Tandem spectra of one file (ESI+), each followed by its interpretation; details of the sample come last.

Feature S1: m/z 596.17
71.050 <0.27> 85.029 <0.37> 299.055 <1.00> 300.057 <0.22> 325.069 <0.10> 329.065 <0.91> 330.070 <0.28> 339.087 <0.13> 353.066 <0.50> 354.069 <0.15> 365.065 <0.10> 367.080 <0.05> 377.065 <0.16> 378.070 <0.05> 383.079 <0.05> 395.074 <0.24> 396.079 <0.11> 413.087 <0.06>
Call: Composition C27H31O15+; not identified further. Class: Flavonoids. The selected precursor is its M+1 isotope peak. RT = 101 s

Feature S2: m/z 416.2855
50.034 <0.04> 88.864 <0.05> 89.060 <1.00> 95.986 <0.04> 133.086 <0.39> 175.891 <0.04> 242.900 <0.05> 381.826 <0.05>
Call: By mass alone: 133.086 C6H13O3+, 89.060 C4H9O2+. Often a marker: 133.086 (polyethylene glycol unit), 89.060 (polyethylene glycol unit); isomers are possible. RT = 92 s

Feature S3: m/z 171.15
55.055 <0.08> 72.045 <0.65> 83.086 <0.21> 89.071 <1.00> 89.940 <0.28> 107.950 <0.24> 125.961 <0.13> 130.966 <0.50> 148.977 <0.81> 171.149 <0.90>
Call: By mass alone: 89.071 C3H9N2O+, 83.086 C6H11+, 72.045 C3H6NO+. RT = 103 s

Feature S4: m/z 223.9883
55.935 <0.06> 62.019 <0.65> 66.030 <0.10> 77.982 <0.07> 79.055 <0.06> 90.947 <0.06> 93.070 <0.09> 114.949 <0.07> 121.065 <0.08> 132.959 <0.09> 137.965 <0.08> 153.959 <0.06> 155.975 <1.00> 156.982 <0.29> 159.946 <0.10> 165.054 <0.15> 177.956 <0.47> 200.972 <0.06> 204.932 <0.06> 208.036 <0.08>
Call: Reads as inorganic or metal-containing ion. RT = 97 s

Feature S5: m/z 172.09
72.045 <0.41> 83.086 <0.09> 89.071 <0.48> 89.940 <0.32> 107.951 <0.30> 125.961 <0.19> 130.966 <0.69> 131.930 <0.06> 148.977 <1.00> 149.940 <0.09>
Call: By mass alone: 83.086 C6H11+. RT = 94 s

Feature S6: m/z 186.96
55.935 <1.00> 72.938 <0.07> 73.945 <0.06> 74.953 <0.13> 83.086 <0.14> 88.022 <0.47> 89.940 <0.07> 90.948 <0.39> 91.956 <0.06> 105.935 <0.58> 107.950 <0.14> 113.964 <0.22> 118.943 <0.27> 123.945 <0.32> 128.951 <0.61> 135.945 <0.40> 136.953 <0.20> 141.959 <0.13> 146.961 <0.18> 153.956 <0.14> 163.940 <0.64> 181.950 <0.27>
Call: Reads as inorganic or metal-containing ion. RT = 97 s

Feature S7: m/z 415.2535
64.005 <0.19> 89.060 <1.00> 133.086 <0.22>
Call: By mass alone: 133.086 C6H13O3+, 89.060 C4H9O2+. Often a marker: 133.086 (polyethylene glycol unit), 89.060 (polyethylene glycol unit); isomers are possible. RT = 102 s

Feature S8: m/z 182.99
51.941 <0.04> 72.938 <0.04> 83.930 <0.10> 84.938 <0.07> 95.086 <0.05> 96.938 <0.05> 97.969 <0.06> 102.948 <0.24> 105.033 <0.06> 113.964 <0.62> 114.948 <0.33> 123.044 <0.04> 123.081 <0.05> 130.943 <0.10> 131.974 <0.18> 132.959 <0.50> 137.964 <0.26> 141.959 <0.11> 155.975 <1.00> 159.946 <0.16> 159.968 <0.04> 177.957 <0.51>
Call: Reads as inorganic or metal-containing ion. RT = 98 s

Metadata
Species: Euphorbiaceae
Mass spectrometer: Q-Exactive Plus
Preparation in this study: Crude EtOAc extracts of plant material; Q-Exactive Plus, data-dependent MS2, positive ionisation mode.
Method: Q-Exactive Plus, ddMS2, positive mode
Material: plant crude extract
Extract: ethyl acetate
Setting: New Caledonia
Project: New Caledonian Euphorbiaceae part1
Tags: euphorbiaceae, new-caledonia
